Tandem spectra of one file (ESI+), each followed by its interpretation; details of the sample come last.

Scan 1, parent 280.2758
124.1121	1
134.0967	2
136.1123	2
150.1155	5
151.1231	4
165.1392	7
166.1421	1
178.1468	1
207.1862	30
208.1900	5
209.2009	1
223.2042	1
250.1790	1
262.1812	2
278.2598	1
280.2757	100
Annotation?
Candidate ion formulas, none certain: C17H34N3+ 0.13. Fragments with one fitting formula: 165.1392 C10H17N2+, 151.1231 C9H15N2+, 136.1123 C9H14N+. RT 5.8 min.

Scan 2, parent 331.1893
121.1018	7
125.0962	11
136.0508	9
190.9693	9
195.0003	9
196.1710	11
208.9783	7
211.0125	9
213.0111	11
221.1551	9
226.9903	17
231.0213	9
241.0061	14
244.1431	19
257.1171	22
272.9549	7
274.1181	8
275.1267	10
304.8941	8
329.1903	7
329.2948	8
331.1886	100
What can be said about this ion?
Fragment formulas: 275.1267 C16H19O4+, 257.1171 C16H17O3+, 125.0962 C8H13O+. Best ion formula, uncertain: C20H27O4+. RT 8.8 min.

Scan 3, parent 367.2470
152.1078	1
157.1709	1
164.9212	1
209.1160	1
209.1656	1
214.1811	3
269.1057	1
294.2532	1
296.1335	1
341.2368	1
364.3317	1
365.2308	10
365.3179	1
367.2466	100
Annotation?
Fragments with one fitting formula: 157.1709 C9H21N2+, 152.1078 C9H14NO+. RT 8.0 min.

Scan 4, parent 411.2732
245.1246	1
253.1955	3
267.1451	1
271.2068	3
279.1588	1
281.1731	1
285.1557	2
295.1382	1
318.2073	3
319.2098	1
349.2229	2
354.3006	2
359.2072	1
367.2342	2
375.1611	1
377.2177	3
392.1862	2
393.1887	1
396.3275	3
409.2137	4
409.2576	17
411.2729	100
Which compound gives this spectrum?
Best ion formula, uncertain: C23H39O6+. RT 8.6 min.

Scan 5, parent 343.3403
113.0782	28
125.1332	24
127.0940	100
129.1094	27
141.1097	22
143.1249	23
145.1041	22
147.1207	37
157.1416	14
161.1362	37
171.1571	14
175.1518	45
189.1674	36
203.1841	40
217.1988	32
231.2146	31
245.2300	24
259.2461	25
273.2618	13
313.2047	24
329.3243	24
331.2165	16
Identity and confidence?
Fragments with one fitting formula: 125.1332 C9H17+. RT 7.3 min.

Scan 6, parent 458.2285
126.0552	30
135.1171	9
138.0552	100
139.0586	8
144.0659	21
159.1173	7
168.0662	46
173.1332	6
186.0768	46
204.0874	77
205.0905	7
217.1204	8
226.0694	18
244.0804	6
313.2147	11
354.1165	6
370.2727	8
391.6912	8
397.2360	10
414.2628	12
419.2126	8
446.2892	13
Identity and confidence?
Candidate ion formulas, none certain: C24H32N3O6+ 0.30. Fragments with one fitting formula: 173.1332 C13H17+, 168.0662 C8H10NO3+, 159.1173 C12H15+, 144.0659 C6H10NO3+, 135.1171 C10H15+. RT 7.0 min.

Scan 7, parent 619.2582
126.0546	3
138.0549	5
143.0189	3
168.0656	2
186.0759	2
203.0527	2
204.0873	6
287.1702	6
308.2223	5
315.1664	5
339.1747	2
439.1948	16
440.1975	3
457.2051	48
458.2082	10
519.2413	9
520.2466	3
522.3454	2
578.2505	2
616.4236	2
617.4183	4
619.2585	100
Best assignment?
Precursor loses C6H10O5 to 457.2051, C6H12O6 to 439.1948. RT 7.3 min.

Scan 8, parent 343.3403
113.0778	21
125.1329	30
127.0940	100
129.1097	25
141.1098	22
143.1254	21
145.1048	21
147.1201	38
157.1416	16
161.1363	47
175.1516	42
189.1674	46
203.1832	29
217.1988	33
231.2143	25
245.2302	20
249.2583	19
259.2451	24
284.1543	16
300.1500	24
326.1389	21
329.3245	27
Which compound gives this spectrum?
Fragments with one fitting formula: 125.1329 C9H17+. RT 5.5 min.

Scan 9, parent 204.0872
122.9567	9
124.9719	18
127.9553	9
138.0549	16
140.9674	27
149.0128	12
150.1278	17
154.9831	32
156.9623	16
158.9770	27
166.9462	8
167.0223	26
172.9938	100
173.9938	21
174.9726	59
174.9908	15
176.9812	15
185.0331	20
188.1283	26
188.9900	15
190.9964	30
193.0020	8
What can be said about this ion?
No annotation. RT 7.0 min.

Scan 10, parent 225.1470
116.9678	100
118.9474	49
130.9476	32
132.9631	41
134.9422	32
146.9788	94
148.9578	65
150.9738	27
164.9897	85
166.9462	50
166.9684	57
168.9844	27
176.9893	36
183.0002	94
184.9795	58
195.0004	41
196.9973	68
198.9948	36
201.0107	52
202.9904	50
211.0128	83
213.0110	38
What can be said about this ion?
Not annotated. RT 7.8 min.

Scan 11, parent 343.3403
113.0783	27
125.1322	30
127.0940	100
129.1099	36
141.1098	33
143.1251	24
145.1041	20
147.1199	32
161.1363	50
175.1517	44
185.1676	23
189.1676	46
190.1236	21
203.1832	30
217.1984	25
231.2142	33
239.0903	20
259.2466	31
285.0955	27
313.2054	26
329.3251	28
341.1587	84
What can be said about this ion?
Fragments with one fitting formula: 125.1322 C9H17+. RT 6.6 min.

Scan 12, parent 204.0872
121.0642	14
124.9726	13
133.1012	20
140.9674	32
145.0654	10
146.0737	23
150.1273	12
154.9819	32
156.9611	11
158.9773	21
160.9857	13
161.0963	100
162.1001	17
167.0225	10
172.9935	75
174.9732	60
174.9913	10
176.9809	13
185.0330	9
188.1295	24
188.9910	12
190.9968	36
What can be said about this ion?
No annotation. RT 6.3 min.

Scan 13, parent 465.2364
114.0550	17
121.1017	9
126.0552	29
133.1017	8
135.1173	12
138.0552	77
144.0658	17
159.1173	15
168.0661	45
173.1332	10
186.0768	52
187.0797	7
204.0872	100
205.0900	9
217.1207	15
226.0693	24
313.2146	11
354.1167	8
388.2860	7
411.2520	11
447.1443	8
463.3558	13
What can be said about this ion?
Fragments with one fitting formula: 173.1332 C13H17+, 159.1173 C12H15+, 144.0658 C6H10NO3+, 135.1173 C10H15+, 114.0550 C5H8NO2+. RT 6.3 min.

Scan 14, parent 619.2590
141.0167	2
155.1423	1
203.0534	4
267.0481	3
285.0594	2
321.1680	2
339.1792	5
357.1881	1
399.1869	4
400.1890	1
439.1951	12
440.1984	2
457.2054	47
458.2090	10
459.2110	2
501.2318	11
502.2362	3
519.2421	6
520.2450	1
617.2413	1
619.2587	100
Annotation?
Best ion formula, uncertain: C27H40N4NaO11+. Estimated probability 0.57. RT 6.5 min.

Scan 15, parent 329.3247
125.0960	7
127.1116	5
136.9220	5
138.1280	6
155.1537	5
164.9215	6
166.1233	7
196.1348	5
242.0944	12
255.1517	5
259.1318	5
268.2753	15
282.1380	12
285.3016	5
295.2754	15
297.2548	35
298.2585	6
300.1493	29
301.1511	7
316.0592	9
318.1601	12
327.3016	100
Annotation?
Fragments with one fitting formula: 155.1537 C9H19N2+. RT 5.4 min.

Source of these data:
Organism or sample type: Nocardia
Instrument: maXis
Preparation in this study: Cultures grown in DMBgly, KsB, MM9 or R4 media; extracts analysed by LC-MS/MS on a maXis qTOF.
Strain: IFM0406
Title: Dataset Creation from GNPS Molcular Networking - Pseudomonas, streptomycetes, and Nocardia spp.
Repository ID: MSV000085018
